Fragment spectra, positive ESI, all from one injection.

spec = Spectrum(Title="S1", PrecursorMz=217.1071, Charge="1+", peaks=[(217.1072, 100, "C10H17O5+ (precursor)"), (173.0810, 67, "C8H13O4+ (loss of C2H4O)"), (155.0704, 37, "C8H11O3+ (loss of C2H6O2)"), (111.0444, 23, "C6H7O2+"), (129.0548, 11, "C6H9O3+ (loss of C4H8O2)"), (199.0961, 9, "C10H15O4+ (loss of H2O)"), (89.0603, 8, "C4H9O2+"), (72.0341, 7)])
Assignment: Tentatively Lactone G (AA-DEG), O=C1CCCCC(=O)OCCOCCO1 (C10H16O5, [M+H]+). A better scan would help confirm this. (p = 0.51). tR 22.7 min.
Ranked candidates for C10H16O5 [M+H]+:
- 51% Lactone G (AA-DEG), O=C1CCCCC(=O)OCCOCCO1
- 49% other

spec = Spectrum(Title="S2", PrecursorMz=898.7854, Charge="1+", peaks=[(898.7860, 100, "C57H104NO6+ (precursor)"), (601.5176, 15, "C39H69O4+"), (599.5041, 15, "C39H67O4+"), (881.7589, 12, "C57H101O6+ (loss of NH3)"), (723.6534, 2), (116.1075, 2), (603.5412, 1), (858.4300, 1), (421.4456, 1), (863.5211, 1), (717.9657, 1), (178.2252, 1), (553.0970, 1), (604.9695, 1)])
Assignment: Best ion formula, uncertain: C57H104NO6+. A better scan would help confirm this. (p = 0.72). tR 22.6 min.

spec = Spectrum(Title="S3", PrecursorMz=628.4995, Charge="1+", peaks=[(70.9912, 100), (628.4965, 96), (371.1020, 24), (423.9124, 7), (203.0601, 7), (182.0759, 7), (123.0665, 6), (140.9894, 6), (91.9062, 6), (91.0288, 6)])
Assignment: Fragments with one fitting formula: 123.0665 C5H7N4+, 91.0288 C5H3N2+. Formula: undetermined. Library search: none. tR 22.4 min.

spec = Spectrum(Title="S4", PrecursorMz=217.1071, Charge="1+", peaks=[(217.1071, 100, "C10H17O5+ (precursor)"), (173.0811, 83, "C8H13O4+ (loss of C2H4O)"), (155.0704, 38, "C8H11O3+ (loss of C2H6O2)"), (111.0444, 23, "C6H7O2+"), (199.0964, 10, "C10H15O4+ (loss of H2O)"), (129.0547, 10, "C6H9O3+ (loss of C4H8O2)"), (89.0603, 8, "C4H9O2+")])
Assignment: Best ion formula, uncertain: C10H17O5+. A better scan would help confirm this. (p = 0.63). tR 22.0 min.
Ranked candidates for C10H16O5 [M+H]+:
- 34% Lactone G (AA-DEG), O=C1CCCCC(=O)OCCOCCO1
- 66% other

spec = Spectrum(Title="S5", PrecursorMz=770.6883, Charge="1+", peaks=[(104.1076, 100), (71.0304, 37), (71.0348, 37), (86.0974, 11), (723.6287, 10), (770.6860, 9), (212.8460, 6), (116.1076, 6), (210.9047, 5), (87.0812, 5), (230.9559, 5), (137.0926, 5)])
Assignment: Fragments with one fitting formula: 116.1076 C6H14NO+, 104.1076 C5H14NO+, 87.0812 C5H11O+. Commonly read as 104.1076 (choline), though other structures fit. Formula: undetermined. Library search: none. tR 21.1 min.

spec = Spectrum(Title="S6", PrecursorMz=776.7490, Charge="1+", peaks=[(520.5091, 100, "C34H66NO2+"), (76.0765, 17, "C3H10NO+"), (705.9763, 6), (549.3215, 5), (276.7792, 4)])
Assignment: Tentatively the lipid Cer 50:2;O3 (C50H97NO4, [M+H]+). A better scan would help confirm this. (p = 0.62). tR 22.2 min.

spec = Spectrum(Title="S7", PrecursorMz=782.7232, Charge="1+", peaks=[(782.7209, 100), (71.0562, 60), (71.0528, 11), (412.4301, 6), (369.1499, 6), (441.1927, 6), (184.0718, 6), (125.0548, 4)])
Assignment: Best ion formula, uncertain: C48H96NO6+. A better scan would help confirm this. tR 22.2 min.

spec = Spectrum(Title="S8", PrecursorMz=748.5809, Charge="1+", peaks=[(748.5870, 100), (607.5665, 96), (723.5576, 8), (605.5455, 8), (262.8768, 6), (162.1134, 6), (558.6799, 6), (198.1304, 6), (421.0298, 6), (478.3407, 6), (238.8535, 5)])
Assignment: Fragments with one fitting formula: 162.1134 C7H16NO3+. Tentative formulas, best first: C41H84NO6P2+ 0.28. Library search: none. tR 21.8 min.

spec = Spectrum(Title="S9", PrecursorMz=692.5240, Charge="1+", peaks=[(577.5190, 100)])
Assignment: Best ion formula, uncertain: C37H75NO8P+. Likely class: Glycerophospholipids. (p = 0.80). tR 21.4 min.

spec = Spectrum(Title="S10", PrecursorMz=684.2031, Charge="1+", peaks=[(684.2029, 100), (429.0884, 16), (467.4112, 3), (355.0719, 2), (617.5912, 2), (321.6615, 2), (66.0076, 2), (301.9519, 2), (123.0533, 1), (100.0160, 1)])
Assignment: Likely siloxane background ion. A better scan would help confirm this. (p = 0.93). tR 21.9 min.

spec = Spectrum(Title="S11", PrecursorMz=548.5040, Charge="1+", peaks=[(475.4150, 100, "C31H55O3+ (loss of C4H11N)"), (419.3521, 31, "C27H47O3+"), (548.5048, 14, "C35H66NO3+ (precursor)"), (531.4777, 7, "C35H63O3+ (loss of NH3)")])
Assignment: Likely Irganox 1076, CCCCCCCCCCCCCCCCCCOC(=O)CCc1cc(C(C)(C)C)c(O)c(C(C)(C)C)c1 or a close isomer (C35H62O3, [M+NH4]+). Likely class: Fatty Acyls. (p = 0.75). tR 22.7 min.
Ranked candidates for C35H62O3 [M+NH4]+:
- 75% Irganox 1076, CCCCCCCCCCCCCCCCCCOC(=O)CCc1cc(C(C)(C)C)c(O)c(C(C)(C)C)c1
- 3% octadecyl 3-(2,3-ditert-butyl-4-hydroxyphenyl)propanoate, CCCCCCCCCCCCCCCCCCOC(=O)CCc1ccc(O)c(C(C)(C)C)c1C(C)(C)C
- 22% other

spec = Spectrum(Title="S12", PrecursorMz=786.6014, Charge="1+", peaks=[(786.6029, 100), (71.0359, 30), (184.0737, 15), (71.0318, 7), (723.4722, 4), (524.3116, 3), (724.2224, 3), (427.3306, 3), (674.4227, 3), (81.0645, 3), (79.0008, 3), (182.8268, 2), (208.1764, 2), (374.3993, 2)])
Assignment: Composition C44H85NO8P+; not identified further. Likely class: Glycerophospholipids. A better scan would help confirm this. (p = 0.90). tR 22.5 min.

spec = Spectrum(Title="S13", PrecursorMz=766.6920, Charge="1+", peaks=[(766.6927, 100, "C47H92NO6+ (precursor)"), (495.4393, 28, "C31H59O4+"), (71.9010, 25), (467.4107, 20, "C29H55O4+"), (104.1077, 19), (521.4550, 18, "C33H61O4+"), (549.4883, 8, "C35H65O4+"), (523.4694, 7), (723.4037, 7), (493.4254, 5, "C31H57O4+"), (346.6860, 4), (455.2810, 4), (253.7725, 4)])
Assignment: Best ion formula, uncertain: C47H92NO6+. A better scan would help confirm this. (p = 0.78). tR 22.1 min.

spec = Spectrum(Title="S14", PrecursorMz=202.1802, Charge="1+", peaks=[(202.1801, 100, "C11H24NO2+ (precursor)"), (102.0918, 53, "C5H12NO+"), (141.9589, 8), (100.1127, 5, "C6H14N+"), (97.9214, 5), (144.1390, 4, "C8H18NO+ (loss of C3H6O)"), (144.1633, 4), (167.1081, 4), (84.0718, 4), (153.1984, 4)])
Assignment: Composition C11H24NO2+; not identified further. A better scan would help confirm this. (p = 0.90). tR 21.0 min.
Ranked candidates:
- 15% Cyclohexyl isovalerate, CC(C)CC(=O)OC1CCCCC1 as [M+NH4]+
- 3% 4-Hydroxy-1-(2-hydroxyethyl)-2,2,6,6-tetramethylpiperidine, CC1(C)CC(O)CC(C)(C)N1CCO as [M+H]+
- 3% 2-Hexenyl 2-methylbutyrate, CCCC=CCOC(=O)C(C)CC as [M+NH4]+
- 79% other

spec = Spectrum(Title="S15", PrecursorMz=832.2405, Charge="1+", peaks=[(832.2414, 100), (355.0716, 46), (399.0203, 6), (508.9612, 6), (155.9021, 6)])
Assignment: Likely siloxane background ion. A better scan would help confirm this. (p = 0.92). tR 22.0 min.

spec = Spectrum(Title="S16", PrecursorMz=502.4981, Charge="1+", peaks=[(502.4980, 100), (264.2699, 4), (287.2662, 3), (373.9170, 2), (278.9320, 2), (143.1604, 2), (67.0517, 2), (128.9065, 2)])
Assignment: Best ion formula, uncertain: C34H64NO+. A better scan would help confirm this. tR 21.2 min.

spec = Spectrum(Title="S17", PrecursorMz=882.8112, Charge="1+", peaks=[(104.1075, 100, "C5H14NO+"), (70.9973, 35), (86.0973, 12, "C5H12N+"), (71.0016, 10), (69.0710, 6), (87.0813, 5, "C5H11O+")])
Assignment: Best ion formula, uncertain: C54H108NO7+. A better scan would help confirm this. (p = 0.78). tR 22.9 min.

spec = Spectrum(Title="S18", PrecursorMz=171.1492, Charge="1+", peaks=[(171.1501, 100, "C9H19N2O+ (precursor)"), (113.1079, 51, "C6H13N2+ (loss of C3H6O)"), (89.0718, 26, "C3H9N2O+ (loss of C6H10)"), (154.1342, 23), (128.1075, 14, "C7H14NO+ (loss of C2H5N)"), (72.0452, 12, "C3H6NO+ (loss of C6H13N)"), (111.0921, 10, "C6H11N2+ (loss of C3H8O)"), (100.1126, 10, "C6H14N+ (loss of C3H5NO)"), (102.0919, 9, "C5H12NO+ (loss of C4H7N)"), (70.0660, 9, "C4H8N+"), (85.0765, 8, "C4H9N2+ (loss of C5H10O)"), (107.0866, 8, "C8H11+ (loss of CH8N2O)"), (154.1232, 7, "C9H16NO+ (loss of NH3)"), (153.0910, 7)])
Assignment: C9H19N2O+; most likely C9H18N2O as [M+H]+. No structure assigned. (p = 0.84). tR 22.6 min.

spec = Spectrum(Title="S19", PrecursorMz=313.1926, Charge="1+", peaks=[(215.0836, 100, "C10H16O3P+ (loss of C7H14)"), (271.1461, 23, "C14H24O3P+ (loss of C3H6)"), (73.0343, 12), (159.0205, 10, "C6H8O3P+"), (172.0304, 6), (148.8727, 6), (163.8058, 6), (172.0501, 6)])
Assignment: C17H30O3P+; most likely C17H29O3P as [M+H]+. No structure assigned. Likely class: Benzene and substituted derivatives. (p = 0.73). tR 22.6 min.

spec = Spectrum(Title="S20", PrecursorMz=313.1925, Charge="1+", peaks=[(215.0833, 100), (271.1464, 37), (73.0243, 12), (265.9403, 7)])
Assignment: Best ion formula, uncertain: C19H25N2O2+. tR 21.2 min.

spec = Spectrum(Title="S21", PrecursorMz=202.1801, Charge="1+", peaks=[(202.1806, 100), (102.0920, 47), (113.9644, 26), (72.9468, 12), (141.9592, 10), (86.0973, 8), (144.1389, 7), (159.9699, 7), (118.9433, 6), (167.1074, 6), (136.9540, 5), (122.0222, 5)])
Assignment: Composition C11H24NO2+; not identified further. tR 21.5 min.

spec = Spectrum(Title="S22", PrecursorMz=644.5008, Charge="1+", peaks=[(626.4911, 100, "C36H69NO5P+ (loss of H2O)"), (644.4979, 44, "C36H71NO6P+ (precursor)"), (546.5232, 35, "C36H68NO2+ (loss of H3PO4)")])
Assignment: Tentatively the lipid CerP 36:2;O2 (C36H70NO6P, [M+H]+). A better scan would help confirm this. (p = 0.69). tR 22.6 min.

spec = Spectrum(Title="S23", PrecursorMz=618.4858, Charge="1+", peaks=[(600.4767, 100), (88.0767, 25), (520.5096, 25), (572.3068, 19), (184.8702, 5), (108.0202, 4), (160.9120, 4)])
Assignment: Tentative formulas, best first: C36H64N3O5+ 0.49; C34H69NO6P+ 0.44. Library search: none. tR 21.2 min.

spec = Spectrum(Title="S24", PrecursorMz=644.5009, Charge="1+", peaks=[(626.4910, 100, "C36H69NO5P+ (loss of H2O)"), (546.5246, 37, "C36H68NO2+ (loss of H3PO4)"), (644.4958, 33, "C36H71NO6P+ (precursor)")])
Assignment: Tentatively the lipid CerP 36:2;O2 (C36H70NO6P, [M+H]+). A better scan would help confirm this. (p = 0.54). tR 21.5 min.

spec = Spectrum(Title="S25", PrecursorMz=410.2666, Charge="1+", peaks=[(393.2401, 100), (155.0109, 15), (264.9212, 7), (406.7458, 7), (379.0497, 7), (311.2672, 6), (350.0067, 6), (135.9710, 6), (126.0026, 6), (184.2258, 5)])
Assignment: Tentative formulas, best first: C21H36N3O5+ 0.69. Top candidate: [M+H]+ of C21H35N3O5. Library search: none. tR 21.6 min.

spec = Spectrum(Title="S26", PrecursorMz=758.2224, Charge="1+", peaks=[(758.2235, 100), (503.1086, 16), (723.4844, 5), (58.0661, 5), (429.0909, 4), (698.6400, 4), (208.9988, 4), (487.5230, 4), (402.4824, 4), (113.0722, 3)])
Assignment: Likely siloxane background ion. A better scan would help confirm this. (p = 0.92). tR 22.2 min.

spec = Spectrum(Title="S27", PrecursorMz=475.4145, Charge="1+", peaks=[(149.0598, 100, "C9H9O2+"), (419.3515, 66, "C27H47O3+ (loss of C4H8)"), (167.0708, 47, "C9H11O3+"), (107.0499, 36, "C7H7O+"), (298.3211, 7), (58.9297, 6), (138.0607, 6), (84.8958, 6), (54.0356, 6)])
Assignment: Tentatively octadecyl 3-(3-tert-butyl-4-hydroxyphenyl)propanoate, CCCCCCCCCCCCCCCCCCOC(=O)CCc1ccc(O)c(C(C)(C)C)c1 or a related isomer (C31H54O3, [M+H]+). Likely class: Fatty Acyls. (p = 0.52). tR 22.8 min.
Ranked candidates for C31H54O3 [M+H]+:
- 34% octadecyl 3-(3-tert-butyl-4-hydroxyphenyl)propanoate, CCCCCCCCCCCCCCCCCCOC(=O)CCc1ccc(O)c(C(C)(C)C)c1
- 6% tetradecyl 3-(3,5-ditert-butyl-4-hydroxyphenyl)propanoate, CCCCCCCCCCCCCCOC(=O)CCc1cc(C(C)(C)C)c(O)c(C(C)(C)C)c1
- 4% octadecan-2-yl 3-(3-tert-butyl-4-hydroxyphenyl)propanoate, CCCCCCCCCCCCCCCCC(C)OC(=O)CCc1ccc(O)c(C(C)(C)C)c1
- 4% octadecyl 3-(2-tert-butyl-4-hydroxyphenyl)propanoate, CCCCCCCCCCCCCCCCCCOC(=O)CCc1ccc(O)cc1C(C)(C)C
- 52% other

spec = Spectrum(Title="S28", PrecursorMz=531.4774, Charge="1+", peaks=[(419.3525, 100, "C27H47O3+"), (475.4143, 50, "C31H55O3+ (loss of C4H8)"), (149.0596, 27, "C9H9O2+"), (167.0710, 21, "C9H11O3+"), (531.4765, 6, "C35H63O3+ (precursor)")])
Assignment: Likely Irganox 1076, CCCCCCCCCCCCCCCCCCOC(=O)CCc1cc(C(C)(C)C)c(O)c(C(C)(C)C)c1 or a close isomer (C35H62O3, [M+H]+). Likely class: Fatty Acyls. (p = 0.88). tR 22.9 min.
Ranked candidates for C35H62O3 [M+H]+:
- 47% Irganox 1076, CCCCCCCCCCCCCCCCCCOC(=O)CCc1cc(C(C)(C)C)c(O)c(C(C)(C)C)c1
- 53% other

spec = Spectrum(Title="S29", PrecursorMz=475.4147, Charge="1+", peaks=[(149.0598, 100, "C9H9O2+"), (419.3505, 66), (167.0705, 42, "C9H11O3+"), (107.0500, 36, "C7H7O+"), (302.9443, 8), (206.9521, 8), (137.9215, 7), (142.0290, 6)])
Assignment: Tentatively octadecyl 3-(3-tert-butyl-4-hydroxyphenyl)propanoate, CCCCCCCCCCCCCCCCCCOC(=O)CCc1ccc(O)c(C(C)(C)C)c1 or a related isomer (C31H54O3, [M+H]+). Likely class: Fatty Acyls. (p = 0.52). tR 22.3 min.
Ranked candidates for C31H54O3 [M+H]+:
- 34% octadecyl 3-(3-tert-butyl-4-hydroxyphenyl)propanoate, CCCCCCCCCCCCCCCCCCOC(=O)CCc1ccc(O)c(C(C)(C)C)c1
- 6% tetradecyl 3-(3,5-ditert-butyl-4-hydroxyphenyl)propanoate, CCCCCCCCCCCCCCOC(=O)CCc1cc(C(C)(C)C)c(O)c(C(C)(C)C)c1
- 4% octadecan-2-yl 3-(3-tert-butyl-4-hydroxyphenyl)propanoate, CCCCCCCCCCCCCCCCC(C)OC(=O)CCc1ccc(O)c(C(C)(C)C)c1
- 4% octadecyl 3-(2-tert-butyl-4-hydroxyphenyl)propanoate, CCCCCCCCCCCCCCCCCCOC(=O)CCc1ccc(O)cc1C(C)(C)C
- 52% other

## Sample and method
Mass spectrometer: Q Exactive
Study design: LC-MS/MS data from mouse whole brain lipid extracts and lipid standard mixes were acquired to support FDR-controlled metabolite annotation for imaging mass spectrometry. The runs differ mainly in collision energy and sample type (brain extract vs standard mix).
Run details: material: lipid standard mix; run type: standard
Project: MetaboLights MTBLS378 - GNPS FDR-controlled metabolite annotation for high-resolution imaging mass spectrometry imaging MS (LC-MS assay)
